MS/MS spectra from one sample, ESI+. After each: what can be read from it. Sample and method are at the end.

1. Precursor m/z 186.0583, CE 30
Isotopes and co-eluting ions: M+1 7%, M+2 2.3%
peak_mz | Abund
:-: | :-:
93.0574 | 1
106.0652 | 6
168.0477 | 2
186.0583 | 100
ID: Mass differences fit H2O to 168.0477. Ion formula probably C8H12NO2S+. The call may need more than this one scan. RT 3.2 min.

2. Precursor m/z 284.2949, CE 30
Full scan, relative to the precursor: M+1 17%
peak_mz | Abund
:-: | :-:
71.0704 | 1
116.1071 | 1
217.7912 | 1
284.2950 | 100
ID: Ion formula C18H38NO+; adduct and structure open. A better scan would help confirm this. RT 3.2 min.

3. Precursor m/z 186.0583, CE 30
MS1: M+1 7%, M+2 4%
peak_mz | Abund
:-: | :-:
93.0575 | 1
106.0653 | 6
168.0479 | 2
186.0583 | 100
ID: Mass differences fit H2O to 168.0479. Ion formula probably C8H12NO2S+. The call may need more than this one scan. RT 3.1 min.

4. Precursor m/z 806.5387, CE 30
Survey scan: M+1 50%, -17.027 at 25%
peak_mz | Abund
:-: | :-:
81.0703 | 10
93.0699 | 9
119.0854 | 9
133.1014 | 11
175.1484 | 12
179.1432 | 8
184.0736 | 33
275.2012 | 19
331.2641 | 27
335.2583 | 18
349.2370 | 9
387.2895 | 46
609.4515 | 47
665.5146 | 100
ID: Fragments with one fitting formula: 133.1014 C10H13+, 119.0854 C9H11+, 93.0699 C7H9+, 81.0703 C6H9+. No confident formula. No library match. RT 3.3 min.

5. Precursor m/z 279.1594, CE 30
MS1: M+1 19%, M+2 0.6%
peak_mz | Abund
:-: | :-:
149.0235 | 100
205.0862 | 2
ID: [M+H]+ of C16H22O4; a weak lead is Dibutyl phthalate, CCCCOC(=O)c1ccccc1C(=O)OCCCC or something close to it. Likely class: Benzene and substituted derivatives. RT 3.3 min.
Ranked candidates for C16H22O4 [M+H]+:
Dibutyl phthalate, CCCCOC(=O)c1ccccc1C(=O)OCCCC, p=48%
Diisobutyl phthalate, CC(C)COC(=O)c1ccccc1C(=O)OCC(C)C, p=7%
Octyl hydrogen phthalate, CCCCCCCCOC(=O)c1ccccc1C(=O)O, p=6%
Butyl isobutyl phthalate, CCCCOC(=O)c1ccccc1C(=O)OCC(C)C, p=3%
not listed, p=36%

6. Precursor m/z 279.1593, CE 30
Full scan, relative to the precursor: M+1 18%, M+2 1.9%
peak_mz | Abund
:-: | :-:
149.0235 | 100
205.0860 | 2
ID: [M+H]+ of C16H22O4; a weak lead is Dibutyl phthalate, CCCCOC(=O)c1ccccc1C(=O)OCCCC or something close to it. Likely class: Benzene and substituted derivatives. RT 3.2 min.
Ranked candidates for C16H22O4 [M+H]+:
Dibutyl phthalate, CCCCOC(=O)c1ccccc1C(=O)OCCCC, p=48%
Diisobutyl phthalate, CC(C)COC(=O)c1ccccc1C(=O)OCC(C)C, p=7%
Octyl hydrogen phthalate, CCCCCCCCOC(=O)c1ccccc1C(=O)O, p=6%
Butyl isobutyl phthalate, CCCCOC(=O)c1ccccc1C(=O)OCC(C)C, p=3%
not listed, p=36%

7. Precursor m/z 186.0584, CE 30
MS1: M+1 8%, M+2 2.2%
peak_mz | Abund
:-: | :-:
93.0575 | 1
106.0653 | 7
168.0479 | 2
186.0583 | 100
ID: Mass differences fit H2O to 168.0479. Ion formula probably C8H12NO2S+. The call may need more than this one scan. RT 3.3 min.

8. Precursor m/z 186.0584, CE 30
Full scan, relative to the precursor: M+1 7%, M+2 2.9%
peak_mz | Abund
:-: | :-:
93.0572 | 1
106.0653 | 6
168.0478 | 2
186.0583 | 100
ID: Mass differences fit H2O to 168.0478. Ion formula probably C8H12NO2S+. The call may need more than this one scan. RT 3.3 min.

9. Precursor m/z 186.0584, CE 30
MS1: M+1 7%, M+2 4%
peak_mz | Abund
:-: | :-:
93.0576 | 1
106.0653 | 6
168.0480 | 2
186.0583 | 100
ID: Mass differences fit H2O to 168.0480. Ion formula probably C8H12NO2S+. The call may need more than this one scan. RT 3.0 min.

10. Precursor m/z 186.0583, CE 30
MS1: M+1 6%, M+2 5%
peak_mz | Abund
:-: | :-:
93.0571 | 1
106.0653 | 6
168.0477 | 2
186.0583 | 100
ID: Mass differences fit H2O to 168.0477. Ion formula probably C8H12NO2S+. The call may need more than this one scan. RT 3.2 min.

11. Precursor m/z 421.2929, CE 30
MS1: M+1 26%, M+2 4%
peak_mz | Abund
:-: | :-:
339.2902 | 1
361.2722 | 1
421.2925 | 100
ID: Mass differences fit C2H4O2 to 361.2722. Ion formula probably C23H42NaO5+. RT 3.1 min.

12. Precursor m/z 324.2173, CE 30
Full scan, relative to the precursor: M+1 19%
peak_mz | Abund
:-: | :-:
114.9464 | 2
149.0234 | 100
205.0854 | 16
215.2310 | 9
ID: [M+NH4]+ of C18H26O4; a weak lead is Dipentyl phthalate, CCCCCOC(=O)c1ccccc1C(=O)OCCCCC or something close to it. Likely class: Benzene and substituted derivatives. RT 3.1 min.

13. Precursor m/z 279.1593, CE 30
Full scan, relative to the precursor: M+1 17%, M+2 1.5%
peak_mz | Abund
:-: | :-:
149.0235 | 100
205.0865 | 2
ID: [M+H]+ of C16H22O4; a weak lead is Dibutyl phthalate, CCCCOC(=O)c1ccccc1C(=O)OCCCC or something close to it. Likely class: Benzene and substituted derivatives. RT 3.2 min.
Ranked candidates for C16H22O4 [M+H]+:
Dibutyl phthalate, CCCCOC(=O)c1ccccc1C(=O)OCCCC, p=47%
Diisobutyl phthalate, CC(C)COC(=O)c1ccccc1C(=O)OCC(C)C, p=6%
Octyl hydrogen phthalate, CCCCCCCCOC(=O)c1ccccc1C(=O)O, p=6%
not listed, p=41%

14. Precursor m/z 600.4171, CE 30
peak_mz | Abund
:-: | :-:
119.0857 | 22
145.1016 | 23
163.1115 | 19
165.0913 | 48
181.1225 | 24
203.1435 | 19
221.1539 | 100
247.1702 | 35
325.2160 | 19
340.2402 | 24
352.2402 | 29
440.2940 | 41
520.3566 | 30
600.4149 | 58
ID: Fragments with one fitting formula: 165.0913 C10H13O2+, 163.1115 C11H15O+, 145.1016 C11H13+, 119.0857 C9H11+. No confident formula. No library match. RT 3.1 min.

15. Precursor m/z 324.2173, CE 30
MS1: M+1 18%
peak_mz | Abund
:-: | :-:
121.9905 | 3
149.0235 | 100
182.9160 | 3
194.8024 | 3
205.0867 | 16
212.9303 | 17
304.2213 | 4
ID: C18H30NO4+; most likely C18H26O4 as [M+NH4]+. No structure assigned. Likely class: Benzene and substituted derivatives. A better scan would help confirm this. RT 3.4 min.

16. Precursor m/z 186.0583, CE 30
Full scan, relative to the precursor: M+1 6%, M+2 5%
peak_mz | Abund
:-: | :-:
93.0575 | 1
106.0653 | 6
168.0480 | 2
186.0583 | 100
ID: Mass differences fit H2O to 168.0480. Ion formula probably C8H12NO2S+. The call may need more than this one scan. RT 3.3 min.

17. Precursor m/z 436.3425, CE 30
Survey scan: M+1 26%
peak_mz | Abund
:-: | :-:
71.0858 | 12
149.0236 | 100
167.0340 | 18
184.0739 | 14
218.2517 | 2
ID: Peaks explained: 167.0340 C8H7O4+, 149.0236 C8H5O3+, 71.0858 C5H11+. C26H46NO4+; most likely C26H42O4 as [M+NH4]+. No structure assigned. Likely class: Benzene and substituted derivatives. RT 3.3 min.
Ranked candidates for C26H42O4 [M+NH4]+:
Dinonyl phthalate, CCCCCCCCCOC(=O)c1ccccc1C(=O)OCCCCCCCCC, p=11%
Octyl decyl phthalate, CCCCCCCCCCOC(=O)c1ccccc1C(=O)OCCCCCCCC, p=5%
1-O-heptyl 2-O-undecyl benzene-1,2-dicarboxylate, CCCCCCCCCCCOC(=O)c1ccccc1C(=O)OCCCCCCC, p=4%
bis(2-ethylheptyl) benzene-1,2-dicarboxylate, CCCCCC(CC)COC(=O)c1ccccc1C(=O)OCC(CC)CCCCC, p=3%
not listed, p=77%

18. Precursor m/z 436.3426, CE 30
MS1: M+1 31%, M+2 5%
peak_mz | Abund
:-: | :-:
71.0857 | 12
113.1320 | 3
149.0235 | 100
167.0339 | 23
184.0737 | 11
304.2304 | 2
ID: C26H46NO4+; most likely C26H42O4 as [M+NH4]+. No structure assigned. Likely class: Benzene and substituted derivatives. RT 3.4 min.
Ranked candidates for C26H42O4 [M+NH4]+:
Dinonyl phthalate, CCCCCCCCCOC(=O)c1ccccc1C(=O)OCCCCCCCCC, p=11%
Octyl decyl phthalate, CCCCCCCCCCOC(=O)c1ccccc1C(=O)OCCCCCCCC, p=5%
1-O-heptyl 2-O-undecyl benzene-1,2-dicarboxylate, CCCCCCCCCCCOC(=O)c1ccccc1C(=O)OCCCCCCC, p=4%
bis(2-ethylheptyl) benzene-1,2-dicarboxylate, CCCCCC(CC)COC(=O)c1ccccc1C(=O)OCC(CC)CCCCC, p=3%
not listed, p=77%

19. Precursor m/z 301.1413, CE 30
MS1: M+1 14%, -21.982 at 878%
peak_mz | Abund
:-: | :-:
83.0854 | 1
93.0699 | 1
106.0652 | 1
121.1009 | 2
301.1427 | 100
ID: [M+Na]+ of C16H22O4; a weak lead is Dibutyl phthalate, CCCCOC(=O)c1ccccc1C(=O)OCCCC or something close to it. Likely class: Benzene and substituted derivatives. This ion alone may not settle the call. RT 3.1 min.

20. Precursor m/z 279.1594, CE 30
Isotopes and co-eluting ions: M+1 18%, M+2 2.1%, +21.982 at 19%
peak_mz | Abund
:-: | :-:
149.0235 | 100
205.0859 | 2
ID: [M+H]+ of C16H22O4; a weak lead is Dibutyl phthalate, CCCCOC(=O)c1ccccc1C(=O)OCCCC or something close to it. Likely class: Benzene and substituted derivatives. RT 3.4 min.
Ranked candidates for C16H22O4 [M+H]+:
Dibutyl phthalate, CCCCOC(=O)c1ccccc1C(=O)OCCCC, p=48%
Diisobutyl phthalate, CC(C)COC(=O)c1ccccc1C(=O)OCC(C)C, p=8%
Octyl hydrogen phthalate, CCCCCCCCOC(=O)c1ccccc1C(=O)O, p=5%
not listed, p=39%

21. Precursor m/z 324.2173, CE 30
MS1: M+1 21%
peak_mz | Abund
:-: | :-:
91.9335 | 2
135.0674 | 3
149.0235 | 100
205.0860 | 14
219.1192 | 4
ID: [M+NH4]+ of C18H26O4; a weak lead is Dipentyl phthalate, CCCCCOC(=O)c1ccccc1C(=O)OCCCCC or something close to it. Likely class: Benzene and substituted derivatives. RT 3.3 min.
Ranked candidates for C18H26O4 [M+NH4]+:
Dipentyl phthalate, CCCCCOC(=O)c1ccccc1C(=O)OCCCCC, p=10%
not listed, p=90%

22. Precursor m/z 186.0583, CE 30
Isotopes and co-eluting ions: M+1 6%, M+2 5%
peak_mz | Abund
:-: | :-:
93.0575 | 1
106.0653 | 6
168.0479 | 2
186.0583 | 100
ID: Mass differences fit H2O to 168.0479. Ion formula probably C8H12NO2S+. The call may need more than this one scan. RT 3.1 min.

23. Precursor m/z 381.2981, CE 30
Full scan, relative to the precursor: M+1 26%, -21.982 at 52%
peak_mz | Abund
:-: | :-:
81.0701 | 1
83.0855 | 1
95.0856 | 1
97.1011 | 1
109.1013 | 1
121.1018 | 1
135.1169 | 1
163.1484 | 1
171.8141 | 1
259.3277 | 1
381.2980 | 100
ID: Tentatively the lipid MG 18:0 (C21H42O4, [M+Na]+). RT 3.3 min.

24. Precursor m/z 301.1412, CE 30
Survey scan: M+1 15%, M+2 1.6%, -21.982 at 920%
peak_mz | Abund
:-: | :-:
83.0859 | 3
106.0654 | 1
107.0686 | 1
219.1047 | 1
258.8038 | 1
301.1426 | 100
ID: [M+Na]+ of C16H22O4; a weak lead is Dibutyl phthalate, CCCCOC(=O)c1ccccc1C(=O)OCCCC or something close to it. Likely class: Benzene and substituted derivatives. This ion alone may not settle the call. RT 3.2 min.

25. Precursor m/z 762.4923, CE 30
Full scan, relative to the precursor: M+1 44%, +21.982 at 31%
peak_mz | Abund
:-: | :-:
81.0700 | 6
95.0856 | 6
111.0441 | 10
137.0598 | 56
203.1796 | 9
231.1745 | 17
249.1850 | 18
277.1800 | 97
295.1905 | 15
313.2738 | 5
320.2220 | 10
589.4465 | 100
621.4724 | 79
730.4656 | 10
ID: Mass differences fit C2H8NO4P to 621.4724. [M+H]+ of C39H72NO11P; a weak lead is CCCCCCCCCCCCCC(=O)OCC(COP(=O)(O)OCCN)OC(=O)CCCC=CCC1C(O)CC(O)C1C=CC(O)CCCCC or something close to it. Likely class: Glycerophospholipids. This ion alone may not settle the call. RT 3.2 min.

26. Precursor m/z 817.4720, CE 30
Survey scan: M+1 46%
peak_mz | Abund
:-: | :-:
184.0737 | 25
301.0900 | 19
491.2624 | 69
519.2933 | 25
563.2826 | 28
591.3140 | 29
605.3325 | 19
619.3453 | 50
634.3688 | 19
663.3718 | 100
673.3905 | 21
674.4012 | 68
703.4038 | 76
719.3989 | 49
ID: No confident formula. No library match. RT 3.4 min.

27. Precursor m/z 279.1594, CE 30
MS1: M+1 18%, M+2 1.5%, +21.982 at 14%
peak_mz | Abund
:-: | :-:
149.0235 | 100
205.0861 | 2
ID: [M+H]+ of C16H22O4; a weak lead is Dibutyl phthalate, CCCCOC(=O)c1ccccc1C(=O)OCCCC or something close to it. Likely class: Benzene and substituted derivatives. RT 3.3 min.
Ranked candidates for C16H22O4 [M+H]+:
Dibutyl phthalate, CCCCOC(=O)c1ccccc1C(=O)OCCCC, p=47%
Diisobutyl phthalate, CC(C)COC(=O)c1ccccc1C(=O)OCC(C)C, p=10%
Octyl hydrogen phthalate, CCCCCCCCOC(=O)c1ccccc1C(=O)O, p=7%
not listed, p=36%

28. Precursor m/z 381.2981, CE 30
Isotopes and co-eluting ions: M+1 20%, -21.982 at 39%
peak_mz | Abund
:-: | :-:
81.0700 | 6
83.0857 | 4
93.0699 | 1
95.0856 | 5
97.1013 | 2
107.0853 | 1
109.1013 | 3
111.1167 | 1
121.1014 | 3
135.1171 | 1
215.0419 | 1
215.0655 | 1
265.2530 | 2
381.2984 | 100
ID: Likely the lipid MG 18:0 (C21H42O4, [M+Na]+). This ion alone may not settle the call. RT 3.2 min.

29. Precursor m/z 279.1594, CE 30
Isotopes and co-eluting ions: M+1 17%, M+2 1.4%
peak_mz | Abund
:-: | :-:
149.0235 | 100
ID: [M+H]+ of C16H22O4; a weak lead is Dibutyl phthalate, CCCCOC(=O)c1ccccc1C(=O)OCCCC or something close to it. Likely class: Benzene and substituted derivatives. RT 3.2 min.
Ranked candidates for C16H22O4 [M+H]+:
Dibutyl phthalate, CCCCOC(=O)c1ccccc1C(=O)OCCCC, p=48%
Diisobutyl phthalate, CC(C)COC(=O)c1ccccc1C(=O)OCC(C)C, p=7%
Octyl hydrogen phthalate, CCCCCCCCOC(=O)c1ccccc1C(=O)O, p=6%
not listed, p=39%

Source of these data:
Sample origin: Arabidopsis thaliana
Instrument: Thermo Q Exactive HF hybrid Orbitrap
Material: plant tissue
Method: lipidomics, CSH C18, positive mode
Study: Arabidopsis Nit1 knockout metabolomics
